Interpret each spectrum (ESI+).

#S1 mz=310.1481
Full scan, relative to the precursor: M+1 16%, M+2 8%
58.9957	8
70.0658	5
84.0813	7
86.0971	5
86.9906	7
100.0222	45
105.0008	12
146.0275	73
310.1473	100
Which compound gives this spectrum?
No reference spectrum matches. Candidate ion formulas, none certain: C16H24NO3S+ 0.87. If right, neutral C16H23NO3S, [M+H]+. If C16H24NO3S+: fragments: 146.0275 C5H8NO2S+, 105.0008 C3H5O2S+, 100.0222 C4H6NS+, 86.9906 C3H3OS+, 86.0971 C5H12N+, 84.0813 C5H10N+, 70.0658 C4H8N+, 58.9957 C2H3S+. RT 2.4 min. CE 40.

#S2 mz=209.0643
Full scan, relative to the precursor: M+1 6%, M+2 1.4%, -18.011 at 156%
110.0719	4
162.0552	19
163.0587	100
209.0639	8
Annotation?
The ion is C10H10NO4+. The selected precursor is its M+1 isotope peak. RT 2.5 min. CE 40.

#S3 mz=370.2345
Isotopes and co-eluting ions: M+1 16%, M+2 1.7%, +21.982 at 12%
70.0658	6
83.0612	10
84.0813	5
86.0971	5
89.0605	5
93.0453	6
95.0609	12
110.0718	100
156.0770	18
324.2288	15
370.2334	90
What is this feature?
Best ion formula, uncertain: C18H32N3O5+. Class: Carboxylic acids and derivatives. RT 2.5 min. CE 40.
Peak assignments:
  70.0658 C4H8N+
  83.0612 C4H7N2+
  84.0813 C5H10N+
  86.0971 C5H12N+
  93.0453 C5H5N2+
  95.0609 C5H7N2+
  110.0718 C5H8N3+
  156.0770 C6H10N3O2+
  324.2288 C17H30N3O3+ loss of CH2O2
  370.2334 C18H32N3O5+ (precursor)

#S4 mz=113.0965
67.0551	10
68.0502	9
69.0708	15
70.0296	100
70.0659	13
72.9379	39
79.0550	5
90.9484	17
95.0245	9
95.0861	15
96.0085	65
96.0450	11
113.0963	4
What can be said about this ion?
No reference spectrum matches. Formula: undetermined. Low-mass fragments fit 95.0861 C7H11+, 70.0659 C4H8N+, 69.0708 C5H9+, 68.0502 C4H6N+, 67.0551 C5H7+. The spectrum may be mixed. RT 2.7 min. CE 40.

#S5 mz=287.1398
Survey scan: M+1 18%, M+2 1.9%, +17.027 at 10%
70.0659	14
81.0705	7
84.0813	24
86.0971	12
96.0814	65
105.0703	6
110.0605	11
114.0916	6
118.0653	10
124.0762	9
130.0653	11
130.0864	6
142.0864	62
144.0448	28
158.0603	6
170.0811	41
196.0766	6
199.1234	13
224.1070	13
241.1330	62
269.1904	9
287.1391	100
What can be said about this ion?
C16H19N2O3+; most likely C16H18N2O3 as [M+H]+. No structure assigned. RT 2.8 min. CE 40.
Peak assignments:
  70.0659 C4H8N+
  81.0705 C6H9+
  84.0813 C5H10N+
  86.0971 C5H12N+
  96.0814 C6H10N+
  105.0703 C8H9+
  110.0605 C6H8NO+
  114.0916 C6H12NO+
  118.0653 C8H8N+
  124.0762 C7H10NO+
  130.0653 C9H8N+
  130.0864 C6H12NO2+
  142.0864 C7H12NO2+
  144.0448 C9H6NO+
  158.0603 C10H8NO+
  170.0811 C8H12NO3+
  196.0766 C13H10NO+ loss of C3H9NO2
  199.1234 C13H15N2+ loss of C3H4O3
  224.1070 C15H14NO+ loss of CH5NO2
  287.1391 C16H19N2O3+ (precursor)

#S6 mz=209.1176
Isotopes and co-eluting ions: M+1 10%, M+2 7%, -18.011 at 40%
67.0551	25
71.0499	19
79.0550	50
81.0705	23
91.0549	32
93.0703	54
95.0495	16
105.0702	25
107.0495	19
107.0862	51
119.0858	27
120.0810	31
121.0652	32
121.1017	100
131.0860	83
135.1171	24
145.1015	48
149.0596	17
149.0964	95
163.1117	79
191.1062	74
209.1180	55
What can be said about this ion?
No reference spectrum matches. Formula: undetermined. Neutral losses: CH2O2 to 163.1117, C2H4O2 to 149.0964, CH2O2 + H2O to 145.1015, C2H2O3 to 135.1171. Low-mass fragments fit 145.1015 C11H13+, 135.1171 C10H15+, 131.0860 C10H11+, 121.1017 C9H13+, 121.0652 C8H9O+, 119.0858 C9H11+, 107.0862 C8H11+, 107.0495 C7H7O+, 105.0702 C8H9+, 95.0495 C6H7O+, 93.0703 C7H9+, 91.0549 C7H7+, 81.0705 C6H9+, 79.0550 C6H7+, 71.0499 C4H7O+, 67.0551 C5H7+. Often a marker: 91.0549 (benzyl or tropylium); isomers are possible. RT 2.9 min. CE 40.

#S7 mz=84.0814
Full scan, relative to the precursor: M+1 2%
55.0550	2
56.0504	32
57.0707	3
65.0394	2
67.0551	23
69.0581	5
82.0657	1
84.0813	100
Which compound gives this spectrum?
C5H10N+; most likely C5H9N as [M+H]+. No structure assigned. RT 2.9 min. CE 40.
Peak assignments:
  55.0550 C4H7+ loss of CH3N
  56.0504 C3H6N+ loss of C2H4
  57.0707 C4H9+ loss of HCN
  67.0551 C5H7+ loss of NH3
  84.0813 C5H10N+ (precursor)

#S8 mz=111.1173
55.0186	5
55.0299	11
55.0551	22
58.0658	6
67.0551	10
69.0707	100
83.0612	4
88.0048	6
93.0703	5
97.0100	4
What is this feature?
The ion is C8H15+. A better scan would help confirm this. The spectrum may be mixed. RT 2.9 min. CE 40.
Peak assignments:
  55.0551 C4H7+ loss of C4H8
  67.0551 C5H7+ loss of C3H8
  69.0707 C5H9+ loss of C3H6

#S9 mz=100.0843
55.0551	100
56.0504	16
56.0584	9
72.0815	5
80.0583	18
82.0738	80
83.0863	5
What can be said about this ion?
Best ion formula, uncertain: C6H11O+. The selected precursor is its M+1 isotope peak. The spectrum may be mixed. RT 3.0 min. CE 40.

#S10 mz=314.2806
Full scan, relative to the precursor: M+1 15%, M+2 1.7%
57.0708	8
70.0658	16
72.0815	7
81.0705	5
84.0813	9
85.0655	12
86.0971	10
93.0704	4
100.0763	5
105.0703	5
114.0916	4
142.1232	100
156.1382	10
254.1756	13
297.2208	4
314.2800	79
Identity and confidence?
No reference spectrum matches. Candidate ion formulas, none certain: C17H36N3O2+ 0.58. If right, neutral C17H35N3O2, [M+H]+. If C17H36N3O2+: assigned ions: 156.1382 C9H18NO+, 142.1232 C8H16NO+, 114.0916 C6H12NO+, 105.0703 C8H9+, 100.0763 C5H10NO+, 93.0704 C7H9+, 86.0971 C5H12N+, 85.0655 C5H9O+, 84.0813 C5H10N+, 81.0705 C6H9+, 72.0815 C4H10N+, 70.0658 C4H8N+, 57.0708 C4H9+. RT 3.0 min. CE 40.

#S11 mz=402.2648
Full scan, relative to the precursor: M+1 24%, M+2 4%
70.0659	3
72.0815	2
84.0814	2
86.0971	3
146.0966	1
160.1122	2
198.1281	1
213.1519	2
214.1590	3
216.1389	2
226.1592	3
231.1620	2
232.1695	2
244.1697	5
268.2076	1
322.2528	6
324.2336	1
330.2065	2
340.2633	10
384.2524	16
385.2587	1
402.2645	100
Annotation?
Best ion formula, uncertain: C24H36NO4+. RT 3.0 min. CE 40.
Candidates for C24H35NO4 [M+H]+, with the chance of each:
  Aspochalasin M, CC1=CC2C=C(C)C(C)C3C(CC(C)C)NC(=O)C23C(=O)CCC(O)C(=O)CC1: 0.09
  Aspochalasin D, CC1=CC2C=C(C)C(C)C3C(CC(C)C)N=C(O)C23C(=O)C=CC(O)C(O)CC1: 0.06
  Aspochalasin J, CC1=CC2C=C(C)C(C)C3C(CC(C)C)NC(=O)C23OC(=O)C=CC(O)CCC1: 0.05
  none of these: 0.80
Peak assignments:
  70.0659 C4H8N+
  72.0815 C4H10N+
  84.0814 C5H10N+
  86.0971 C5H12N+
  146.0966 C10H12N+
  160.1122 C11H14N+
  198.1281 C14H16N+
  213.1519 C15H19N+•
  214.1590 C15H20N+
  216.1389 C14H18NO+
  226.1592 C16H20N+
  232.1695 C15H22NO+
  244.1697 C16H22NO+
  268.2076 C19H26N+
  322.2528 C23H32N+ loss of CH4O4
  324.2336 C22H30NO+ loss of C2H6O3
  330.2065 C20H28NO3+ loss of C4H8O
  340.2633 C23H34NO+ loss of CH2O3
  402.2645 C24H36NO4+ (precursor)

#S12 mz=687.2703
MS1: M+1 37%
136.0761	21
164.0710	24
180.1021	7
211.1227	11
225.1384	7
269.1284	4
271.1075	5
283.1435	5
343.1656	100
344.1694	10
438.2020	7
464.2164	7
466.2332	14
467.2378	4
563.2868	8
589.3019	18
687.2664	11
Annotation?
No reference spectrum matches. Candidate ion formulas, none certain: C39H41F2N2O5S+ 0.50. If right, neutral C39H40F2N2O5S, [M+H]+. If C39H41F2N2O5S+: assigned ions: 269.1284 C16H17N2O2+, 180.1021 C10H14NO2+, 164.0710 C9H10NO2+, 136.0761 C8H10NO+. RT 3.1 min. CE 40.

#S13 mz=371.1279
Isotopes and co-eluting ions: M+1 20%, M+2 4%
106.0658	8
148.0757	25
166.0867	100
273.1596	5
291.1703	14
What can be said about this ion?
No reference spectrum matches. Candidate ion formulas, none certain: C16H23N2O6S+ 0.50. If right, neutral C16H22N2O6S, [M+H]+. If C16H23N2O6S+: assigned ions: 291.1703 C16H23N2O3+, 273.1596 C16H21N2O2+, 166.0867 C9H12NO2+, 148.0757 C9H10NO+, 106.0658 C7H8N+. RT 3.1 min. CE 40.

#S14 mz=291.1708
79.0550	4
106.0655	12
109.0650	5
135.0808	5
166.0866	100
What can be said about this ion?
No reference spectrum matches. Candidate ion formulas, none certain: C16H23N2O3+ 0.78. If right, neutral C16H22N2O3, [M+H]+. If C16H23N2O3+: assigned ions: 166.0866 C9H12NO2+, 135.0808 C9H11O+, 109.0650 C7H9O+, 106.0655 C7H8N+, 79.0550 C6H7+. The spectrum may be mixed. RT 3.1 min. CE 40.

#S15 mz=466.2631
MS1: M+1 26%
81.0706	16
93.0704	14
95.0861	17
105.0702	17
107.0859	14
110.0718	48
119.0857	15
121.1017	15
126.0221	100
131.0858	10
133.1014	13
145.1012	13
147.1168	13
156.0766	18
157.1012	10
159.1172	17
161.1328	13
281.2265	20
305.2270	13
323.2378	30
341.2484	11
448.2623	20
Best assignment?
Best ion formula, uncertain: C25H40NO5S+. RT 3.3 min. CE 40.
Peak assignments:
  81.0706 C6H9+
  93.0704 C7H9+
  95.0861 C7H11+
  105.0702 C8H9+
  107.0859 C8H11+
  119.0857 C9H11+
  121.1017 C9H13+
  126.0221 C2H8NO3S+
  131.0858 C10H11+
  133.1014 C10H13+
  145.1012 C11H13+
  147.1168 C11H15+
  157.1012 C12H13+
  159.1172 C12H15+
  161.1328 C12H17+
  281.2265 C21H29+
  305.2270 C23H29+
  323.2378 C23H31O+
  341.2484 C23H33O2+

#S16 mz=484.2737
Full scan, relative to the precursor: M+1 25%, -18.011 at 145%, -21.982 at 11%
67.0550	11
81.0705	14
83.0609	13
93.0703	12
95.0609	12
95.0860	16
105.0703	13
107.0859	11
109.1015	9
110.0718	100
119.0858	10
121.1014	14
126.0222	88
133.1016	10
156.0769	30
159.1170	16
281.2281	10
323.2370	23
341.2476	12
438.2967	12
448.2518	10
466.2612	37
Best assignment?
The ion is C25H42NO6S+. Class: Steroids and steroid derivatives. RT 3.3 min. CE 40.
Candidates, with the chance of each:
  CC(CC(=O)NCCS(=O)(=O)O)C1CCC2C3C(O)CC4CC(=O)CCC4(C)C3CCC12C as [M+H]+ (in silico): 0.09
  CC(CC(=O)NCCS(=O)(=O)O)C1CCC2C3C(O)C(O)C4CC(O)CCC4(C)C3CCC12C as [M+H-H2O]+ (in silico): 0.03
  none of these: 0.88
Peak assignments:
  67.0550 C5H7+
  81.0705 C6H9+
  93.0703 C7H9+
  95.0860 C7H11+
  105.0703 C8H9+
  107.0859 C8H11+
  109.1015 C8H13+
  119.0858 C9H11+
  121.1014 C9H13+
  126.0222 C2H8NO3S+
  133.1016 C10H13+
  159.1170 C12H15+
  281.2281 C21H29+
  323.2370 C23H31O+
  341.2476 C23H33O2+
  448.2518 C25H38NO4S+ loss of 2 H2O

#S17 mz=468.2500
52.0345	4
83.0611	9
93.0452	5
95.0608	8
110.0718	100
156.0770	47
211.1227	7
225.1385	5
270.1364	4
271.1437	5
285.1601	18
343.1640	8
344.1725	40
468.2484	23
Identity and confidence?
Best ion formula, uncertain: C26H34N3O5+. The call may need more than this one scan. The spectrum may be mixed. RT 3.3 min. CE 40.
Peak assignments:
  83.0611 C4H7N2+
  93.0452 C5H5N2+
  95.0608 C5H7N2+
  110.0718 C5H8N3+
  156.0770 C6H10N3O2+
  225.1385 C15H17N2+
  285.1601 C17H21N2O2+
  468.2484 C26H34N3O5+ (precursor)

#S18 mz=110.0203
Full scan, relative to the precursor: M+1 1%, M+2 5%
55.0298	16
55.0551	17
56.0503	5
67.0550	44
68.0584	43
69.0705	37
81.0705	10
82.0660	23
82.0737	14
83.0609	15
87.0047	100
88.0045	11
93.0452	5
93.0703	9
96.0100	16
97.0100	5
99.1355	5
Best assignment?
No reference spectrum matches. Formula: undetermined. RT 3.3 min. CE 40.

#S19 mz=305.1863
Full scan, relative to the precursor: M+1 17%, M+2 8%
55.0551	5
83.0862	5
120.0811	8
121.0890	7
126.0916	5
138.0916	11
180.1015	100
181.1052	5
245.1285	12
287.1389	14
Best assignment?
The ion is C17H25N2O3+. RT 3.4 min. CE 40.

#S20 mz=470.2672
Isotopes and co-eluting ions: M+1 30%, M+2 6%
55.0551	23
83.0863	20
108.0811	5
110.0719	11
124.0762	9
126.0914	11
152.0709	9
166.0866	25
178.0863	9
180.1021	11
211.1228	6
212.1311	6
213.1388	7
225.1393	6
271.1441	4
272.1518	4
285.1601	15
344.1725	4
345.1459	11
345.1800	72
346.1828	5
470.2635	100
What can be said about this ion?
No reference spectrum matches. Formula: undetermined. Low-mass fragments fit 124.0762 C7H10NO+, 108.0811 C7H10N+, 83.0863 C6H11+, 55.0551 C4H7+. RT 3.4 min. CE 40.

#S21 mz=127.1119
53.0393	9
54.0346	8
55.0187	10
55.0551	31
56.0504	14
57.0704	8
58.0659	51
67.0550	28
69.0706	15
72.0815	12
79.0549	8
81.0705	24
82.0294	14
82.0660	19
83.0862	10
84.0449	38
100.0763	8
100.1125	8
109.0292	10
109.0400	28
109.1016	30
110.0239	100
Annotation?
The ion is C8H15O+. The spectrum may be mixed. RT 3.4 min. CE 40.

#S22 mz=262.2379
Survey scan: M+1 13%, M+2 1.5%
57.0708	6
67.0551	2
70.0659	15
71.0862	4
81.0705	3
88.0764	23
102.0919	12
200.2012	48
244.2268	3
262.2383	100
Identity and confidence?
[M+H]+ of C14H31NO3; best candidate, uncertain: 2-[2-(2-hydroxyethoxy)ethyl-octylamino]ethanol, CCCCCCCCN(CCO)CCOCCO. Class: Organonitrogen compounds. RT 3.4 min. CE 40.
Candidates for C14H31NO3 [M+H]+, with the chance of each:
  2-[2-(2-hydroxyethoxy)ethyl-octylamino]ethanol, CCCCCCCCN(CCO)CCOCCO: 0.68
  none of these: 0.32
Peak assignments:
  57.0708 C4H9+
  67.0551 C5H7+
  70.0659 C4H8N+
  71.0862 C5H11+
  81.0705 C6H9+
  88.0764 C4H10NO+
  102.0919 C5H12NO+
  200.2012 C12H26NO+ loss of C2H6O2
  262.2383 C14H32NO3+ (precursor)

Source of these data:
Organism: Mus musculus
Acquired on: ABI Sciex 5600 TripleTOF
Treatment: ovariectomy plus saline injection
Material: Feces
Sample metadata: chromatography: Reversed phase; ACQUITY UPLC BEH C18 (100 x 2.1mm,1.7um); sample source: feces
Study: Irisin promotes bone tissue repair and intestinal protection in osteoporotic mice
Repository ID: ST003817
